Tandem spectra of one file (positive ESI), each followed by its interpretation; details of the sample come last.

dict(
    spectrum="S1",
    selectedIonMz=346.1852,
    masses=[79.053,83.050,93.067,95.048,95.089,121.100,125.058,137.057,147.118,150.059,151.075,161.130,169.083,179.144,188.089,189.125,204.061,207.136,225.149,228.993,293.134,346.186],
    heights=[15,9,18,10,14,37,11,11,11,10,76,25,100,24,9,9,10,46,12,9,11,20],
    assignment=["C6H7+","C5H7O+","","C6H7O+","","C9H13+","C7H9O2+","","","","C9H11O2+ loss of C7H17NO5","C12H17+ loss of C4H11NO7","","C12H19O+ loss of C4H9NO6","","C13H17O+ loss of C3H11NO6","","C13H19O2+ loss of C3H9NO5","C13H21O3+ loss of C3H7NO4","","","C16H28NO7+ (precursor)"]
)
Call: Best ion formula, uncertain: C16H28NO7+. This scan alone may not settle the call. Retention time: 159 s.

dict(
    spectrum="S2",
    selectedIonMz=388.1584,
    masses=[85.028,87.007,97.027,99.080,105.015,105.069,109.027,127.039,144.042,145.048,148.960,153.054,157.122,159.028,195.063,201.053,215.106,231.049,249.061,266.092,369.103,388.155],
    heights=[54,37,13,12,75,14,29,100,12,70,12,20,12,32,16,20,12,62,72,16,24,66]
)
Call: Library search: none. Formula: undetermined. Fragments with one fitting formula: 87.007 C3H3O3+, 85.028 C4H5O2+. Retention time: 156 s.

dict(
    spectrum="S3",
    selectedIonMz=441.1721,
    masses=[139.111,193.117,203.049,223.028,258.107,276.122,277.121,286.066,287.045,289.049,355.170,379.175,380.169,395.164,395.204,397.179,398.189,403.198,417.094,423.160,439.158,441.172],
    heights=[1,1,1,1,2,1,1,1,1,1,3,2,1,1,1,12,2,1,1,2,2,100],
    assignment=["C9H15O+","","","","","","","","","C9H14NaO9+ loss of C10H16O","C16H28NaO7+ loss of C3H2O3","C18H28NaO7+ loss of CH2O3","","C18H28NaO8+ loss of CH2O2","","C18H30NaO8+ loss of CO2","","","","C19H28NaO9+ loss of H2O","","C19H30NaO10+ (precursor)"]
)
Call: Best ion formula, uncertain: C19H30NaO10+. Retention time: 156 s.

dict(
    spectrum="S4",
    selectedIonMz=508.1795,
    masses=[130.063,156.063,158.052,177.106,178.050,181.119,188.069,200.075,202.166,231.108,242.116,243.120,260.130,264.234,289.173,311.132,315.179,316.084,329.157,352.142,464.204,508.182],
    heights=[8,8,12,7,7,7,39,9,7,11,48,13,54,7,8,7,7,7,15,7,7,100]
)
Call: Ion formula C24H30NO11+; adduct and structure open. This scan alone may not settle the call. Retention time: 150 s.

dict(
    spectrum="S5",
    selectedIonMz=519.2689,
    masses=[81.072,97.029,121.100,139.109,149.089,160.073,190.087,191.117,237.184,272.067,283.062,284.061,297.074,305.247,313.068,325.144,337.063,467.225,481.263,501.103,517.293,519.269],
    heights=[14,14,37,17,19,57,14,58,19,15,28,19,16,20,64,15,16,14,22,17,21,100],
    assignment=["","C5H5O2+","C9H13+","","","","C11H12NO2+","C11H15N2O+","C15H25O2+","","","","","C20H33O2+","C12H13N2O8+","C20H21O4+ loss of C7H18N2O4","C14H13N2O8+ loss of C13H26","","","","","C27H39N2O8+ (precursor)"]
)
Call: C27H39N2O8+; most likely C27H38N2O8 as [M+H]+. No structure assigned. This scan alone may not settle the call. Retention time: 157 s.

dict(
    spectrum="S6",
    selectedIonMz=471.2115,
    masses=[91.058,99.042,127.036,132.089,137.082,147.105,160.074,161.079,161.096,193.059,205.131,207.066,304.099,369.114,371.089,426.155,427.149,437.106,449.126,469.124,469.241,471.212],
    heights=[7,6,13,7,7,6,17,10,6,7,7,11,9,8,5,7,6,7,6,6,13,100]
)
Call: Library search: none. Formula: undetermined. Losses from the precursor: C2H7N to 426.155, C12H20O10 to 147.105. Retention time: 148 s.

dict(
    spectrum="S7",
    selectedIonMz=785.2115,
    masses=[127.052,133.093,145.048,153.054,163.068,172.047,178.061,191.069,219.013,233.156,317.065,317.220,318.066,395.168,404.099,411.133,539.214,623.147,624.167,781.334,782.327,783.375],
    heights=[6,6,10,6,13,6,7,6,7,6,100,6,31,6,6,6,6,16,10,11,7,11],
    assignment=["","","C6H9O4+","C8H9O3+","","","","C11H11O3+","C7H7O8+","","C16H13O7+","","","C20H27O8+","","","C26H35O12+","C24H31O19+ loss of C10H10O2","","","",""]
)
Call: Best ion formula, uncertain: C34H41O21+. Retention time: 154 s.

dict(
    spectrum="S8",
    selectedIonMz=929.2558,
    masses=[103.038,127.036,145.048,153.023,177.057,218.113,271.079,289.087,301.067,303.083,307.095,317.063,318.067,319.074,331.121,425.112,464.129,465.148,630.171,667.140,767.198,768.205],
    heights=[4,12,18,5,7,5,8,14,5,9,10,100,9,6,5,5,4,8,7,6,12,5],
    assignment=["C4H7O3+","","C6H9O4+","","","","C12H15O7+","C19H13O3+","C16H13O6+","C16H15O6+","C19H15O4+","C16H13O7+","","","C11H23O11+","","","","","","C34H39O20+ loss of C6H10O5",""]
)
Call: C40H49O25+; most likely C40H52O27 as [M+H-2H2O]+. No structure assigned. Likely class: Flavonoids. Retention time: 162 s.

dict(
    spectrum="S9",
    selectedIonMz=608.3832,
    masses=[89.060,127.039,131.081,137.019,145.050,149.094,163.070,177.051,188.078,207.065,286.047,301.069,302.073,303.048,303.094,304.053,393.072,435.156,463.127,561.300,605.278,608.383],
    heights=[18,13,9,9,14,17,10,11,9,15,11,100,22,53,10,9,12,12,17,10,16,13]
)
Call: Best ion formula, uncertain: C26H58NO14+. This scan alone may not settle the call. Retention time: 154 s.

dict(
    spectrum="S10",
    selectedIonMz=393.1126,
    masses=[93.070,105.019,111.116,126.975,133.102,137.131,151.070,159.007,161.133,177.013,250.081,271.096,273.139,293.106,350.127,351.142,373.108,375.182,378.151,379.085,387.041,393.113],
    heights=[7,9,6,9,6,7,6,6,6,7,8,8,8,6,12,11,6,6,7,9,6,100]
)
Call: Best ion formula, uncertain: C17H22NaO9+. This ion alone may not settle the call. Retention time: 157 s.

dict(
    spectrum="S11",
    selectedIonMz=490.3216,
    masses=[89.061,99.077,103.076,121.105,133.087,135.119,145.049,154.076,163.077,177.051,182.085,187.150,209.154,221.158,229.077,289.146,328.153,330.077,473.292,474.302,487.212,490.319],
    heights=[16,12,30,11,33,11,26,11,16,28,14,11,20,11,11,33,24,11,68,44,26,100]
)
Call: Best ion formula, uncertain: C21H48NO11+. This scan alone may not settle the call. Retention time: 152 s.

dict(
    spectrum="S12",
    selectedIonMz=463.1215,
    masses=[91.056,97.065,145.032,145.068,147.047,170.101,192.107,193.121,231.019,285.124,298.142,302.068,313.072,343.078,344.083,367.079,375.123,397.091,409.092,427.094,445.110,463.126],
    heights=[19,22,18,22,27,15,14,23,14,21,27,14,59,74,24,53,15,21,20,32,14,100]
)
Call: Ion formula C22H23O11+; adduct and structure open. Retention time: 154 s.

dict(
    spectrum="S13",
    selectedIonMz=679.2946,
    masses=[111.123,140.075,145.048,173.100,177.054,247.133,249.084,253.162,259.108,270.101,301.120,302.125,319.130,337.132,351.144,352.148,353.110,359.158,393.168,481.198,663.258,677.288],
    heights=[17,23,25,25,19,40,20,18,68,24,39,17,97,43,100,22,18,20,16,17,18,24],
    assignment=["","","","","C10H9O3+","C15H19O3+","","C11H25O6+","C17H16NaO+","","","","","","C18H23O7+","","","","C22H26NaO5+","C22H34NaO10+ loss of C10H14O4","C31H44NaO14+ loss of CH4",""]
)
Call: Best ion formula, uncertain: C32H48NaO14+. This scan alone may not settle the call. Retention time: 160 s.

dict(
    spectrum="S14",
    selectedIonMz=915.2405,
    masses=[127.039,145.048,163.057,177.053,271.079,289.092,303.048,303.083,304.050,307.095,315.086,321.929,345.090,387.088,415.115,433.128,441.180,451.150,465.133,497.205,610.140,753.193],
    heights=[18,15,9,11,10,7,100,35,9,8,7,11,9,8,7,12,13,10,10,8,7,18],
    assignment=["C6H7O3+","C6H9O4+","","C10H9O3+","C12H15O7+","C12H17O8+","C15H11O7+","C16H15O6+","","C19H15O4+","C17H15O6+","","C25H13O2+","","C25H19O6+","C25H21O7+","C32H25O2+","","","","",""]
)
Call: C39H47O25+; most likely C39H50O27 as [M+H-2H2O]+. No structure assigned. Retention time: 152 s.

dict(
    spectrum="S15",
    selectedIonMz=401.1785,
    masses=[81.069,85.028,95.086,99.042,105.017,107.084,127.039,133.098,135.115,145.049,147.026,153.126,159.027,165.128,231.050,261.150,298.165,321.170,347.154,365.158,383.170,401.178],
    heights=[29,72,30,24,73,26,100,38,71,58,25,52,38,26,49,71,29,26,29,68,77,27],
    assignment=["C6H9+","C4H5O2+","C7H11+","","C3H5O4+","","C6H7O3+","","C10H15+","C6H9O4+","","C10H17O+","C6H7O5+","C11H17O+","C9H11O7+ loss of C10H18O2","C16H21O3+ loss of C3H8O6","","C18H25O5+ loss of CH4O4","","C19H25O7+ loss of 2 H2O","C19H27O8+ loss of H2O","C19H29O9+ (precursor)"]
)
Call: C19H29O9+; most likely C19H28O9 as [M+H]+. No structure assigned. This scan alone may not settle the call. Retention time: 157 s.

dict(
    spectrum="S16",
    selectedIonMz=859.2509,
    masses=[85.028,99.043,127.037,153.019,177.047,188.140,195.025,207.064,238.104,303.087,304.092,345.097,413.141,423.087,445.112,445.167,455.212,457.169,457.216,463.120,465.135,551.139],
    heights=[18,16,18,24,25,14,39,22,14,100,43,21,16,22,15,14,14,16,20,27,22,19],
    assignment=["C4H5O2+","C5H7O2+","","C7H5O4+","","","","C11H11O4+","","C16H15O6+","","C18H17O7+","C19H25O10+","","C22H21O10+","","C19H35O12+","C21H29O11+","","","",""]
)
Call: Best ion formula, uncertain: C37H47O23+. Retention time: 149 s.

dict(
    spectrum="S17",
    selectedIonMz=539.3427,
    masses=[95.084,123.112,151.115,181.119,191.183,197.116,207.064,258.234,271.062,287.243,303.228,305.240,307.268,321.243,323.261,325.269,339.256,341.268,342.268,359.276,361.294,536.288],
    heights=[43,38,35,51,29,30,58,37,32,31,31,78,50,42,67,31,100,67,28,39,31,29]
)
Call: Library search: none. Formula: undetermined. Losses from the precursor: C6H12O6 to 359.276. Retention time: 158 s.

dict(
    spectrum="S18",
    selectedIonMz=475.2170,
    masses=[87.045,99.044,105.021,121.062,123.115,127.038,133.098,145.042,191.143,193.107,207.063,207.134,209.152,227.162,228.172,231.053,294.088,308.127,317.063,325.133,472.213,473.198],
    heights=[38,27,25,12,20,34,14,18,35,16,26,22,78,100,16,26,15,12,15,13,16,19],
    assignment=["C4H7O2+","C5H7O2+","","","C9H15+","C6H7O3+","","","C13H19O+","C8H17O5+","C11H11O4+","","C13H21O2+","C13H23O3+","","","","","","","",""]
)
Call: Best ion formula, uncertain: C22H35O11+. Retention time: 162 s.

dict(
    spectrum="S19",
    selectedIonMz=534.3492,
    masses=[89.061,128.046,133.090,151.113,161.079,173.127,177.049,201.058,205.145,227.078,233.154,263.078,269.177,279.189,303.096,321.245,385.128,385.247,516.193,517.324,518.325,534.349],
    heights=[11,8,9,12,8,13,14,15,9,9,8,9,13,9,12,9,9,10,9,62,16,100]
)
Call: Best ion formula, uncertain: C23H52NO12+. This scan alone may not settle the call. Retention time: 161 s.

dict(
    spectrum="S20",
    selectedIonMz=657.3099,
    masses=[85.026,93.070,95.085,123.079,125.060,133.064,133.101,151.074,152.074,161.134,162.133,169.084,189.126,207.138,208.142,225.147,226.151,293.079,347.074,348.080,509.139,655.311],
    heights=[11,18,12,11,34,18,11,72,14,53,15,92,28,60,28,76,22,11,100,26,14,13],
    assignment=["","C7H9+","C7H11+","C8H11O+","C7H9O2+","C9H9O+","C10H13+","C9H11O2+","","","","","C13H17O+","C13H19O2+","","C13H21O3+","","C18H13O4+","C17H15O8+","","",""]
)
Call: Best ion formula, uncertain: C32H49O14+. Retention time: 158 s.

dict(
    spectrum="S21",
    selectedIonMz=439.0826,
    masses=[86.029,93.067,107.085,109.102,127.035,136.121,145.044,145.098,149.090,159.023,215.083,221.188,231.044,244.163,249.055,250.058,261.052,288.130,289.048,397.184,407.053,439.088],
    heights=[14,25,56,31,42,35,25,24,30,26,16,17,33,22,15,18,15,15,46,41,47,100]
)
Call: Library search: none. Formula: undetermined. Losses from the precursor: CH4O to 407.053. Fragments with one fitting formula: 149.090 C5H13N2O3+, 109.102 C8H13+. Retention time: 153 s.

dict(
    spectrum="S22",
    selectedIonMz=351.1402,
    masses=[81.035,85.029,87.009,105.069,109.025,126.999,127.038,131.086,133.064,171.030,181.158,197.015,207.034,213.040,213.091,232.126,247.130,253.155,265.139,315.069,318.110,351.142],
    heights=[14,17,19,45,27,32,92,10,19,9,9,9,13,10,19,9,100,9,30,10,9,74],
    assignment=["C5H5O+","C4H5O2+","C3H3O3+","C8H9+","C4H6NaO2+","C3H4NaO4+","C6H7O3+","C10H11+","C9H9O+","","C12H21O+ loss of C4H3NaO6","","","C9H9O6+ loss of C7H15NaO","C14H13O2+ loss of C2H11NaO5","","","","C13H22NaO4+ loss of C3H2O3","","","C16H24NaO7+ (precursor)"]
)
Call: Best ion formula, uncertain: C16H24NaO7+. This scan alone may not settle the call. Retention time: 156 s.

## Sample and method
Organism: Citrus sinensis
Instrument: maXis 4G
Study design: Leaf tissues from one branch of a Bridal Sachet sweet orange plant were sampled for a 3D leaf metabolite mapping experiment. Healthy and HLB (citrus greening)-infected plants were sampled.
Sample metadata: extract: ethanol (100%); material: leaf
Project: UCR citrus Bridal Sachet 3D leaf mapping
Keywords: citrus, orange, HLB, greening, leaf
